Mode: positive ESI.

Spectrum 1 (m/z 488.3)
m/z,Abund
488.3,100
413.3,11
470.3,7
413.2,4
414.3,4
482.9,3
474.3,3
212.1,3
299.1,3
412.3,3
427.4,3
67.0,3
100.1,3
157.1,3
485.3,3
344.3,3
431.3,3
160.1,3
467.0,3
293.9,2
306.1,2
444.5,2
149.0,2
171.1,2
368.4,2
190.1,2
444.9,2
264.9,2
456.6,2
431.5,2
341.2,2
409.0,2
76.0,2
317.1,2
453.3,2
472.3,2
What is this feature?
Tentative composition C26H43NNaO6+. A better scan would help confirm this. Elutes at 3.1 min.

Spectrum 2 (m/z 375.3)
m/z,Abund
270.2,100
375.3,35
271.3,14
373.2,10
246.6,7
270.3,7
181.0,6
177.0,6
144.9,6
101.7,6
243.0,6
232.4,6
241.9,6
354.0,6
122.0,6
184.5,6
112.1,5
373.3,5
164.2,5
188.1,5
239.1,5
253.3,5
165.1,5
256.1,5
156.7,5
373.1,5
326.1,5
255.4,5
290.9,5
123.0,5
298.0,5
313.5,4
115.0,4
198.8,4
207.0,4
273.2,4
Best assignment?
[M+H]+ of C20H42N2O4; probably CCCCCCCCCCCC(=O)N(CCO)CCN(CCO)CCO or a near isomer. A better scan would help confirm this. Elutes at 3.2 min.
Candidates for C20H42N2O4 [M+H]+, with the chance of each: CCCCCCCCCCCC(=O)N(CCO)CCN(CCO)CCO: 0.74 | none of these: 0.26

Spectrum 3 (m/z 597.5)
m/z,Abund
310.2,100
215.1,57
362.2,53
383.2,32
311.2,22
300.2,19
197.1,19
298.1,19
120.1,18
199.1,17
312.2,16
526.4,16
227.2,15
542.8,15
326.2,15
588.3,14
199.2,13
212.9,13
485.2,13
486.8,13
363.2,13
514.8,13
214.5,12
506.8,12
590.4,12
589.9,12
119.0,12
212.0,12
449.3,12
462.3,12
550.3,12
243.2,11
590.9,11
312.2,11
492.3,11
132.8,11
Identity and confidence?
Tentative composition C32H66N2NaO6+. This ion alone may not settle the call. Elutes at 3.9 min.

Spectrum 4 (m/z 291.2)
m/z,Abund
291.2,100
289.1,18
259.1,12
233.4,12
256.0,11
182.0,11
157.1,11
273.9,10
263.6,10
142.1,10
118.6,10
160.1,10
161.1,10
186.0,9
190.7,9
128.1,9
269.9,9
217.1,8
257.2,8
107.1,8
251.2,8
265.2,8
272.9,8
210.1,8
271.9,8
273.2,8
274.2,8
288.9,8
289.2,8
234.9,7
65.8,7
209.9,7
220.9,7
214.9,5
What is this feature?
Ion formula C16H28NaO3+; adduct and structure open. This ion alone may not settle the call. Elutes at 5.2 min.

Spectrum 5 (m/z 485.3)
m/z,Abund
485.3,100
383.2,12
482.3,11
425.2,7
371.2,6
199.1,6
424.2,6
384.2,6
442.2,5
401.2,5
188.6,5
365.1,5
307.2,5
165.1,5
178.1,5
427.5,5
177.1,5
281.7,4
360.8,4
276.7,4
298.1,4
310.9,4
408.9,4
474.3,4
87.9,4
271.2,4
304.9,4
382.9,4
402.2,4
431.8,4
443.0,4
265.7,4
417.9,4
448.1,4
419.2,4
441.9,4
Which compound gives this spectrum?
Tentative composition C22H46O9P+. A better scan would help confirm this. Elutes at 6.1 min.

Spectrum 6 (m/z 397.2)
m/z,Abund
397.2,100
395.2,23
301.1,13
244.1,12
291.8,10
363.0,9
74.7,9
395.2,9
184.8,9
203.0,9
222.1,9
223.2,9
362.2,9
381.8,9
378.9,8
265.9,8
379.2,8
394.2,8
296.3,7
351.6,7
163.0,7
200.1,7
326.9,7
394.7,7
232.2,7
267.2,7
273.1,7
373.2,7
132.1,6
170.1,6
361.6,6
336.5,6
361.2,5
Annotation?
Tentative composition C25H33O4+. This spectrum alone may not be enough to confirm it. Elutes at 6.3 min.

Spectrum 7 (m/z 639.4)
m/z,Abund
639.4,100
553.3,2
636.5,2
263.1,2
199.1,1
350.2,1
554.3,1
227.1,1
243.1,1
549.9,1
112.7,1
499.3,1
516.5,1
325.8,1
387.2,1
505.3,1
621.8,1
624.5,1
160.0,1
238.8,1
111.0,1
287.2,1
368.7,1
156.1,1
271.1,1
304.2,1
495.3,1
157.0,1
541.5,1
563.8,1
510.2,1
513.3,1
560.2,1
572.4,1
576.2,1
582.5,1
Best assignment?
Tentative composition C33H60NaO10+. This ion alone may not settle the call. Elutes at 6.3 min.

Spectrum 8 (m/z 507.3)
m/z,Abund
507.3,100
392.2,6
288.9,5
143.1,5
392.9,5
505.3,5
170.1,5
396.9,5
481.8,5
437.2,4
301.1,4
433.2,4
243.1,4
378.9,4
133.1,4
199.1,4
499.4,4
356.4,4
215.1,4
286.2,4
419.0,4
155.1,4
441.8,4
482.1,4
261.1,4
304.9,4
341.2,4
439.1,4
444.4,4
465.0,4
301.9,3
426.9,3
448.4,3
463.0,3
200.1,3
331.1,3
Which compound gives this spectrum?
Tentative composition C29H47O7+. A better scan would help confirm this. Elutes at 6.4 min.

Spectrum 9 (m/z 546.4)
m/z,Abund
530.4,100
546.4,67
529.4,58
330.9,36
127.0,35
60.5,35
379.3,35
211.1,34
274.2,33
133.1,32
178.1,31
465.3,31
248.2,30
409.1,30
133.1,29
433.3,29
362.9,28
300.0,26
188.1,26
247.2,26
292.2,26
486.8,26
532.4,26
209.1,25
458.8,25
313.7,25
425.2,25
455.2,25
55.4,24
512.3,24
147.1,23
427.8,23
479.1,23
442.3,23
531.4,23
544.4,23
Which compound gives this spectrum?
Tentative composition C29H56NO8+. A better scan would help confirm this. Elutes at 6.5 min.

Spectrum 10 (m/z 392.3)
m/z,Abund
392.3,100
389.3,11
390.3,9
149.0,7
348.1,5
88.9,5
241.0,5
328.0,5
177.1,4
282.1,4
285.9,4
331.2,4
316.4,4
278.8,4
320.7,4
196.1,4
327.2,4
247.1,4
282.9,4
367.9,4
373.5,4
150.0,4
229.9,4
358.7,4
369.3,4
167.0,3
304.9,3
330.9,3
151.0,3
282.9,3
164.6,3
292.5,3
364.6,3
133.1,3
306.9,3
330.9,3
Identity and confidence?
Tentative composition C24H42NO3+. A better scan would help confirm this. Elutes at 7.2 min.

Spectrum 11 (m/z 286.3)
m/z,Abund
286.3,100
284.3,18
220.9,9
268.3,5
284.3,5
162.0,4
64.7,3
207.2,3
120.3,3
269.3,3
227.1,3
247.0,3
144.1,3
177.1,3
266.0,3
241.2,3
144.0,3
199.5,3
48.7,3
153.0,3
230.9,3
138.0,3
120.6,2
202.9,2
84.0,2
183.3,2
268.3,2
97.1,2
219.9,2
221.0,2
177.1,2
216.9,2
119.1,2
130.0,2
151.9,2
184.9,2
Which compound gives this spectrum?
Ion formula C18H40NO+; adduct and structure open. A better scan would help confirm this. Elutes at 7.3 min.

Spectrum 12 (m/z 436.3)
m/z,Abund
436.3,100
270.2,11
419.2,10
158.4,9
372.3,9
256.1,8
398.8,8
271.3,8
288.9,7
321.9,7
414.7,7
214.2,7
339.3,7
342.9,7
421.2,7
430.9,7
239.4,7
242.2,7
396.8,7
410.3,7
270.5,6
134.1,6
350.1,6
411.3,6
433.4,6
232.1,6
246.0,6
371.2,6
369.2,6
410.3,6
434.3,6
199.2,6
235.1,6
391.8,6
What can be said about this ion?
Tentative composition C26H46NO4+. A better scan would help confirm this. Elutes at 8.7 min.

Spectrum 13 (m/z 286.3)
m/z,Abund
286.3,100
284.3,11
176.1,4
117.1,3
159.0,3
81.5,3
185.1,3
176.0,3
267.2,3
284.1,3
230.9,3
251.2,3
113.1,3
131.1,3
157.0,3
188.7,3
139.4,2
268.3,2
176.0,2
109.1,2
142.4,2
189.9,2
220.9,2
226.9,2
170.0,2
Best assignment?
Tentative composition C18H40NO+. A better scan would help confirm this. Elutes at 8.9 min.

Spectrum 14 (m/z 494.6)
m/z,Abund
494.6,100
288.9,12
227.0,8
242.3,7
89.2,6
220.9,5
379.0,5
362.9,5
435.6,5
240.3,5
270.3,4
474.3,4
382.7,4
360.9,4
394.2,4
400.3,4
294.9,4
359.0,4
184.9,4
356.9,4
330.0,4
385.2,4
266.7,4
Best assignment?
Tentative composition C34H72N+. A better scan would help confirm this. Elutes at 9.2 min.

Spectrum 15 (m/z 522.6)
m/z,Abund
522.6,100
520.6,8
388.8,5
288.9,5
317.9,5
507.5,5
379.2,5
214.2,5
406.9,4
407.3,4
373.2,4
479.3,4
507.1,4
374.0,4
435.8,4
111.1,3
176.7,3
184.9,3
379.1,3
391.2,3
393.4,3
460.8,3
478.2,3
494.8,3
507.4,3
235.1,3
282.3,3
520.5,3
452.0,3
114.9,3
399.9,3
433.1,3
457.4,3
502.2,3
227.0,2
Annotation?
Tentative composition C36H76N+. A better scan would help confirm this. Elutes at 9.4 min.

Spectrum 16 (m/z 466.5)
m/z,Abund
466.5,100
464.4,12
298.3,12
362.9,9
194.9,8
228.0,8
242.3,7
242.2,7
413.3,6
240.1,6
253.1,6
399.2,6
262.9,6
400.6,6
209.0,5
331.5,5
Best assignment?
Tentative composition C32H68N+. A better scan would help confirm this. Elutes at 9.6 min.

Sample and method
Source: Cyanobacteria
Acquired on: maXis
Preparation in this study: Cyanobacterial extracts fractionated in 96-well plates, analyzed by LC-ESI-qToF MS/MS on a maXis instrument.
This injection: method: LC-ESI-qToF MS/MS, maXis
Data set: Cyanobacteria
